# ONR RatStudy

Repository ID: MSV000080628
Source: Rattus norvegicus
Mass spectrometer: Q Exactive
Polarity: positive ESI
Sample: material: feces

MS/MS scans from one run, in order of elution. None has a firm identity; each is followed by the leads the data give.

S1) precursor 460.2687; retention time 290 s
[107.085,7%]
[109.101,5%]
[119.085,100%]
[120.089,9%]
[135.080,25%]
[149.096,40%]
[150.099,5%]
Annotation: C26H38NO6+; most likely C26H34O6 as [M+NH4]+. No structure assigned.
Peak assignments: 149.096 = C10H13O+ | 135.080 = C9H11O+ | 119.085 = C9H11+ | 109.101 = C8H13+ | 107.085 = C8H11+

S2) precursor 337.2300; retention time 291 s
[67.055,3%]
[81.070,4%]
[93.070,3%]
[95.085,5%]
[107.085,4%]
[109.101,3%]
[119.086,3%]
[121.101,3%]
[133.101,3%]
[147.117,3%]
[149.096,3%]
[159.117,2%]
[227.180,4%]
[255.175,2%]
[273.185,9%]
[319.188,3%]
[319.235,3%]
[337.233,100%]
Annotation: By mass alone: 159.117 C12H15+, 147.117 C11H15+, 133.101 C10H13+, 119.086 C9H11+, 109.101 C8H13+, 107.085 C8H11+, 95.085 C7H11+, 93.070 C7H9+, 81.070 C6H9+, 67.055 C5H7+.

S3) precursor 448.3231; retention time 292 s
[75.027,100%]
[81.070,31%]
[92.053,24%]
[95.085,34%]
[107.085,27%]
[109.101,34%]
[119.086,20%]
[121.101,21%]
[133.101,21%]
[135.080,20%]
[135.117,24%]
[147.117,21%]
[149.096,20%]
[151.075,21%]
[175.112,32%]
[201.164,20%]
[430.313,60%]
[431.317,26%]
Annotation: Losses from the precursor: H2O to 430.313. By mass alone: 147.117 C11H15+, 135.117 C10H15+, 133.101 C10H13+, 119.086 C9H11+, 109.101 C8H13+, 107.085 C8H11+, 95.085 C7H11+, 81.070 C6H9+. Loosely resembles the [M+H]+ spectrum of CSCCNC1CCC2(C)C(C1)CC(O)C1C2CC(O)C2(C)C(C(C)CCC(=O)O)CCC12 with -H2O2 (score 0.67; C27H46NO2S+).

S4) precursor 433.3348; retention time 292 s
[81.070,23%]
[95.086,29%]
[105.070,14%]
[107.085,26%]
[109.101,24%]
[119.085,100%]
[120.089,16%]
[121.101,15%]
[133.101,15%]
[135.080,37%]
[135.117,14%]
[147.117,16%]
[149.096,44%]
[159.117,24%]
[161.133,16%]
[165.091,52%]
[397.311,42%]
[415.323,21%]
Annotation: Losses from the precursor: H2O to 415.323. By mass alone: 161.133 C12H17+, 159.117 C12H15+, 147.117 C11H15+, 135.117 C10H15+, 133.101 C10H13+, 119.085 C9H11+, 109.101 C8H13+, 107.085 C8H11+, 105.070 C8H9+, 95.086 C7H11+, 81.070 C6H9+. Candidate ion formulas, none certain: C24H49O4S+ 0.42.

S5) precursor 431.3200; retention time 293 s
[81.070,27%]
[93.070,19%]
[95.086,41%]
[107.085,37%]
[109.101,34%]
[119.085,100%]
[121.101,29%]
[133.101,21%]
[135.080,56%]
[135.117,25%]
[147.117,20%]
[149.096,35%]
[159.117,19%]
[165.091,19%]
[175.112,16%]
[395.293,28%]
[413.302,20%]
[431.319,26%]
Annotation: By mass alone: 159.117 C12H15+, 147.117 C11H15+, 135.117 C10H15+, 133.101 C10H13+, 119.085 C9H11+, 109.101 C8H13+, 107.085 C8H11+, 95.086 C7H11+, 93.070 C7H9+, 81.070 C6H9+.

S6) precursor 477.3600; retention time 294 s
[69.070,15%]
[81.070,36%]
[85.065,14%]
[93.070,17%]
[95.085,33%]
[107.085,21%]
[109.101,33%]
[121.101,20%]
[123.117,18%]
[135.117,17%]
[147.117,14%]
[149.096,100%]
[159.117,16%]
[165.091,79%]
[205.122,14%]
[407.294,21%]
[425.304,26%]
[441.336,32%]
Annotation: Best ion formula, uncertain: C29H49O5+. This ion alone may not settle the call.
Peak assignments: 441.336 = C29H45O3+ (2 H2O lost) | 425.304 = C28H41O3+ (CH8O2 lost) | 407.294 = C28H39O2+ (CH10O3 lost) | 205.122 = C13H17O2+ | 165.091 = C10H13O2+ | 159.117 = C12H15+ | 149.096 = C10H13O+ | 147.117 = C11H15+ | 135.117 = C10H15+ | 123.117 = C9H15+ | 109.101 = C8H13+ | 107.085 = C8H11+ | 95.085 = C7H11+ | 93.070 = C7H9+ | 85.065 = C5H9O+ | 81.070 = C6H9+ | 69.070 = C5H9+

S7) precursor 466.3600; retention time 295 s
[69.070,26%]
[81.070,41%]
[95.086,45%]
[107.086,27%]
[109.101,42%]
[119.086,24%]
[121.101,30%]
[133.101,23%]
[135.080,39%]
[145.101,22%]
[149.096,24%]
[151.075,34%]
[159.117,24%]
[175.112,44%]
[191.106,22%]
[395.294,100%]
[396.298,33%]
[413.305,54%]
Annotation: By mass alone: 159.117 C12H15+, 145.101 C11H13+, 133.101 C10H13+, 119.086 C9H11+, 109.101 C8H13+, 107.086 C8H11+, 95.086 C7H11+, 81.070 C6H9+, 69.070 C5H9+.

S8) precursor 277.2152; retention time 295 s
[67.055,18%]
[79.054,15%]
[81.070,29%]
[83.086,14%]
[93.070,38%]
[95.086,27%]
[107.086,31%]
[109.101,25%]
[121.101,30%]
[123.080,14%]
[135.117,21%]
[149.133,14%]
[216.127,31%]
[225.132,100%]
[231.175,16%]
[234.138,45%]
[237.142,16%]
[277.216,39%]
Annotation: The ion is C18H29O2+.
Peak assignments: 277.216 = C18H29O2+ (precursor) | 231.175 = C16H23O+ (C2H6O lost) | 149.133 = C11H17+ | 135.117 = C10H15+ | 123.080 = C8H11O+ | 109.101 = C8H13+ | 107.086 = C8H11+ | 95.086 = C7H11+ | 93.070 = C7H9+ | 83.086 = C6H11+ | 81.070 = C6H9+ | 79.054 = C6H7+ | 67.055 = C5H7+

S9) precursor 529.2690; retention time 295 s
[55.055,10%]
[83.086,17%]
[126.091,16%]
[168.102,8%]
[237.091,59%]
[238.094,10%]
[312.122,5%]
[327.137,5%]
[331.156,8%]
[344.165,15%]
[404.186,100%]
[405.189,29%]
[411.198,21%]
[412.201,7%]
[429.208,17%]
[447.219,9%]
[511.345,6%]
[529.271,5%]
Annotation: By mass alone: 83.086 C6H11+, 55.055 C4H7+.

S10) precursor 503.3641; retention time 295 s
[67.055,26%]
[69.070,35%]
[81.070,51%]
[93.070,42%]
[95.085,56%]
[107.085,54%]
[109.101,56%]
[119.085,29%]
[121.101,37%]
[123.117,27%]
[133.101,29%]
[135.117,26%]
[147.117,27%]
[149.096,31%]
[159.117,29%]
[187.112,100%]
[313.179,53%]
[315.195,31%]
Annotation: By mass alone: 159.117 C12H15+, 147.117 C11H15+, 135.117 C10H15+, 133.101 C10H13+, 123.117 C9H15+, 119.085 C9H11+, 109.101 C8H13+, 107.085 C8H11+, 95.085 C7H11+, 93.070 C7H9+, 81.070 C6H9+, 69.070 C5H9+, 67.055 C5H7+. Candidate ion formulas, none certain: C31H52O3P+ 0.10.

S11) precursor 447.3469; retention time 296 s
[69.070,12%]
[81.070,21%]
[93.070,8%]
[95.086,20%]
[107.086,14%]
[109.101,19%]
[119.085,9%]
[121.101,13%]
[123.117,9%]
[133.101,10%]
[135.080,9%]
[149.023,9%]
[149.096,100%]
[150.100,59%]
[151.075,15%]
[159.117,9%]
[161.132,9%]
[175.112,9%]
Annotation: By mass alone: 161.132 C12H17+, 159.117 C12H15+, 133.101 C10H13+, 123.117 C9H15+, 119.085 C9H11+, 109.101 C8H13+, 107.086 C8H11+, 95.086 C7H11+, 93.070 C7H9+, 81.070 C6H9+, 69.070 C5H9+.

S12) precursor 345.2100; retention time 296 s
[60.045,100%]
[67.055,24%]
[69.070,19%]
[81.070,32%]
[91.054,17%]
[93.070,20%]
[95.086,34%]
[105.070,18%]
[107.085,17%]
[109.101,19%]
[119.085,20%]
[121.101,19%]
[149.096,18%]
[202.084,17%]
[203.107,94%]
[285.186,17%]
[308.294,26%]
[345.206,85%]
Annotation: By mass alone: 119.085 C9H11+, 109.101 C8H13+, 107.085 C8H11+, 105.070 C8H9+, 95.086 C7H11+, 93.070 C7H9+, 91.054 C7H7+, 81.070 C6H9+, 69.070 C5H9+, 67.055 C5H7+, 60.045 C2H6NO+. Often a marker: 91.054 (benzyl or tropylium); isomers are possible.

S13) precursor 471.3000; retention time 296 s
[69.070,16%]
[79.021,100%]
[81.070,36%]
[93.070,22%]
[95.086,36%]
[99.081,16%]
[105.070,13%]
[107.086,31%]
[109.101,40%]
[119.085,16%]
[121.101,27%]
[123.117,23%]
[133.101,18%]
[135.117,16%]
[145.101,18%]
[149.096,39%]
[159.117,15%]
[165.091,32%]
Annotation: By mass alone: 159.117 C12H15+, 145.101 C11H13+, 135.117 C10H15+, 133.101 C10H13+, 123.117 C9H15+, 119.085 C9H11+, 109.101 C8H13+, 107.086 C8H11+, 105.070 C8H9+, 95.086 C7H11+, 93.070 C7H9+, 81.070 C6H9+, 69.070 C5H9+.

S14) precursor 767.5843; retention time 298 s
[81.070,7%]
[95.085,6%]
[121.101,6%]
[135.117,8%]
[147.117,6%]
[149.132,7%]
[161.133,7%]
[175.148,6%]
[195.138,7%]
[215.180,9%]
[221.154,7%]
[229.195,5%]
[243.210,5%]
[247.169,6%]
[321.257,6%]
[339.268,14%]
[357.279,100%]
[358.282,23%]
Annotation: [M+H]+ of C48H78O7; a weak lead is CC(CCC(=O)OC1CCC2(C)C(CCC3C2CC(O)C2(C)C(C(C)CCC(=O)O)CCC32)C1)C1CCC2C3CCC4CC(O)CCC4(C)C3CC(O)C12C or something close to it. Class: Steroids and steroid derivatives.
Peak assignments: 357.279 = C24H37O2+ | 339.268 = C24H35O+ | 321.257 = C24H33+ | 247.169 = C16H23O2+ | 243.210 = C18H27+ | 229.195 = C17H25+ | 221.154 = C14H21O2+ | 215.180 = C16H23+ | 195.138 = C12H19O2+ | 175.148 = C13H19+ | 161.133 = C12H17+ | 149.132 = C11H17+ | 147.117 = C11H15+ | 135.117 = C10H15+ | 95.085 = C7H11+ | 81.070 = C6H9+

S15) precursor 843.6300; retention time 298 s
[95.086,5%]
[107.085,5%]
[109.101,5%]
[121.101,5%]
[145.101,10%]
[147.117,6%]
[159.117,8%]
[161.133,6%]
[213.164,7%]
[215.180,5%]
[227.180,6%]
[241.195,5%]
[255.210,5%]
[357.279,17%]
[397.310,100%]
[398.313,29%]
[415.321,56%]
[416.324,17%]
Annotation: By mass alone: 161.133 C12H17+, 159.117 C12H15+, 147.117 C11H15+, 145.101 C11H13+, 109.101 C8H13+, 107.085 C8H11+, 95.086 C7H11+.

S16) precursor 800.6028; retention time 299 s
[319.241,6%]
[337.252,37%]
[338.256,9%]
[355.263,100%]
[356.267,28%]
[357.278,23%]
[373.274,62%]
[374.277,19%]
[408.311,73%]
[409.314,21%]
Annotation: Best ion formula, uncertain: C48H82NO8+. This ion alone may not settle the call.
Peak assignments: 408.311 = C24H42NO4+ | 373.274 = C24H37O3+ | 357.278 = C24H37O2+ | 355.263 = C24H35O2+ | 337.252 = C24H33O+ | 319.241 = C24H31+

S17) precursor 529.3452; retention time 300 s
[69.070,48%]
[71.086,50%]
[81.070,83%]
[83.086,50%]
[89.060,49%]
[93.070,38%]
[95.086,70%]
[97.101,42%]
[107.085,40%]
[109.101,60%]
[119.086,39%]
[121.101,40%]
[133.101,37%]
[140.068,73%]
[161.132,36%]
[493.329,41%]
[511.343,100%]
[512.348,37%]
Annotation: C30H50NaO6+; most likely C30H50O6 as [M+Na]+. No structure assigned.
Peak assignments: 161.132 = C12H17+ | 133.101 = C10H13+ | 119.086 = C9H11+ | 109.101 = C8H13+ | 107.085 = C8H11+ | 97.101 = C7H13+ | 95.086 = C7H11+ | 93.070 = C7H9+ | 83.086 = C6H11+ | 81.070 = C6H9+ | 71.086 = C5H11+ | 69.070 = C5H9+
Structure candidates for C30H50O6 [M+Na]+, most likely first: CC(=CC1C(C(C)=CCC(O)CC(O)C(C)CC(C)C)C(C)=CC2(C)C(O)CC(O)C(C)C12)C(=O)O (in silico), p=0.05 | Levantilide B, CCC(=O)CCCC1OC(=O)C=CC=CCC(O)CC(O)C(C)C(O)C(C)CC(C)=CC(C)CC1C, p=0.03 | CC(=CC1C(C(C)=CCC(O)CC(O)C(C)CC(C)C)C(C)=CC2(C)C(O)C(O)CC(C)C12)C(=O)O (in silico), p=0.03 | not listed, p=0.89

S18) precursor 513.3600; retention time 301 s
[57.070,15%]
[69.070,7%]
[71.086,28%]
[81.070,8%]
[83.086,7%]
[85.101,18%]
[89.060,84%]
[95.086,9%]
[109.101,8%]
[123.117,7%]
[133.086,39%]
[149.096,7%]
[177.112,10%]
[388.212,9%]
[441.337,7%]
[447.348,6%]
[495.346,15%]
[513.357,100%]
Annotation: Best ion formula, uncertain: C32H49O5+. This scan alone may not settle the call.
Peak assignments: 513.357 = C32H49O5+ (precursor) | 495.346 = C32H47O4+ (H2O lost) | 447.348 = C28H47O4+ (C4H2O lost) | 441.337 = C29H45O3+ (C3H4O2 lost) | 149.096 = C10H13O+ | 123.117 = C9H15+ | 109.101 = C8H13+ | 95.086 = C7H11+ | 85.101 = C6H13+ | 83.086 = C6H11+ | 81.070 = C6H9+ | 71.086 = C5H11+ | 69.070 = C5H9+ | 57.070 = C4H9+
Structure candidates for C32H48O5 [M+H]+, most likely first: AKBA, CC(=O)OC1CCC2(C)C(CCC3(C)C2C(=O)C=C2C4C(C)C(C)CCC4(C)CCC23C)C1(C)C(=O)O, p=0.25 | not listed, p=0.75

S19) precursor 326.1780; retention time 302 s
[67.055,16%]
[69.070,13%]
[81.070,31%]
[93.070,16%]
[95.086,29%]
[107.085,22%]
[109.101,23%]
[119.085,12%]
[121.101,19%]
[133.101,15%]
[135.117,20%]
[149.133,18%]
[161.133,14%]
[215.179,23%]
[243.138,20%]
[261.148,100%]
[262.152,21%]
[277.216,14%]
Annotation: Candidate ion formulas, none certain: C17H28NO3S+ 0.53. Assuming C17H28NO3S+: main product ions: 261.148 C16H21O3+, 243.138 C16H19O2+, 215.179 C16H23+, 161.133 C12H17+, 149.133 C11H17+, 135.117 C10H15+, 133.101 C10H13+, 119.085 C9H11+, 109.101 C8H13+, 107.085 C8H11+, 95.086 C7H11+, 93.070 C7H9+, 81.070 C6H9+, 69.070 C5H9+, 67.055 C5H7+.

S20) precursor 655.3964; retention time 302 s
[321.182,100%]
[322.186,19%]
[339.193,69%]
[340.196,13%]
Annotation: Best ion formula, uncertain: C40H56NaO6+.
Peak assignments: 321.182 = C20H26NaO2+

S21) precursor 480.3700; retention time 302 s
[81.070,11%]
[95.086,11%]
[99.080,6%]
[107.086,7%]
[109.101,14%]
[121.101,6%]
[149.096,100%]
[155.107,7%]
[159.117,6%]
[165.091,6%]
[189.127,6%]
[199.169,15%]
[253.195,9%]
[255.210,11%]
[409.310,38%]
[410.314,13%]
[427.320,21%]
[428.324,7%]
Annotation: Best ion formula, uncertain: C28H50NO5+. This scan alone may not settle the call.
Peak assignments: 427.320 = C28H43O3+ (2 H2O + NH3 lost) | 409.310 = C28H41O2+ (H9NO3 lost) | 255.210 = C19H27+ | 253.195 = C19H25+ | 199.169 = C12H23O2+ | 189.127 = C13H17O+ | 165.091 = C10H13O2+ | 159.117 = C12H15+ | 155.107 = C9H15O2+ | 149.096 = C10H13O+ | 109.101 = C8H13+ | 107.086 = C8H11+ | 99.080 = C6H11O+ | 95.086 = C7H11+ | 81.070 = C6H9+

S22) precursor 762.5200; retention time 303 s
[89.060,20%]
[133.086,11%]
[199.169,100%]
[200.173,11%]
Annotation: Likely CCCCCCCCCC(=O)OCCOCCOCCOCCOCCOCCOCCOCCOCCOCCOCCOCCOCCO (C36H72O15, [M+NH4]+). Class: Fatty Acyls.
Peak assignments: 199.169 = C12H23O2+ (*CCOC(=O)CCCCCCCCC) | 133.086 = C6H13O3+ (*CCOCCOCCO) | 89.060 = C4H9O2+ (*CCOCCO)
Structure candidates for C36H72O15 [M+NH4]+, most likely first: CCCCCCCCCC(=O)OCCOCCOCCOCCOCCOCCOCCOCCOCCOCCOCCOCCOCCO, p=0.73 | not listed, p=0.27

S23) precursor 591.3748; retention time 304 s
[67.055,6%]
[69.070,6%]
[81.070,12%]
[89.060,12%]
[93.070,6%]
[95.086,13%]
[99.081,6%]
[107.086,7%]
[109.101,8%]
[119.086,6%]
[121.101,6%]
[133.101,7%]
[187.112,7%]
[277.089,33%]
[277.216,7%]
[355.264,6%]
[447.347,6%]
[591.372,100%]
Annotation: [M+Na]+ of C28H56O11; best candidate, uncertain: CCCCCCCCCC(=O)OCCOCCOCCOCCOCCOCCOCCOCCOCCO. This ion alone may not settle the call.
Peak assignments: 591.372 = C28H56NaO11+ (precursor) | 277.216 = C18H29O2+ | 277.089 = C9H18NaO8+ | 187.112 = C13H15O+ | 133.101 = C10H13+ | 119.086 = C9H11+ | 109.101 = C8H13+ | 107.086 = C8H11+ | 99.081 = C6H11O+ | 95.086 = C7H11+ | 93.070 = C7H9+ | 89.060 = C4H9O2+ | 81.070 = C6H9+ | 69.070 = C5H9+ | 67.055 = C5H7+

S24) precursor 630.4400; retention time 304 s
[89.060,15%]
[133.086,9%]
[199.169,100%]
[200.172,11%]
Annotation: Likely CCCCCCCCCC(=O)OCCOCCOCCOCCOCCOCCOCCOCCOCCOCCO (C30H60O12, [M+NH4]+). Class: Fatty Acyls.
Peak assignments: 199.169 = C12H23O2+ (*CCOC(=O)CCCCCCCCC) | 133.086 = C6H13O3+ (*CCOCCOCCO) | 89.060 = C4H9O2+ (*CCOCCO)
Structure candidates for C30H60O12 [M+NH4]+, most likely first: CCCCCCCCCC(=O)OCCOCCOCCOCCOCCOCCOCCOCCOCCOCCO, p=0.74 | not listed, p=0.26

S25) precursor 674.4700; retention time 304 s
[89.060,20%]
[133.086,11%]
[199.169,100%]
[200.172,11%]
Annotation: Likely CCCCCCCCCC(=O)OCCOCCOCCOCCOCCOCCOCCOCCOCCOCCOCCO (C32H64O13, [M+NH4]+). Class: Fatty Acyls.
Peak assignments: 199.169 = C12H23O2+ (*CCOC(=O)CCCCCCCCC) | 133.086 = C6H13O3+ (*CCOCCOCCO) | 89.060 = C4H9O2+ (*CCOCCO)
Structure candidates for C32H64O13 [M+NH4]+, most likely first: CCCCCCCCCC(=O)OCCOCCOCCOCCOCCOCCOCCOCCOCCOCCOCCO, p=0.75 | not listed, p=0.25
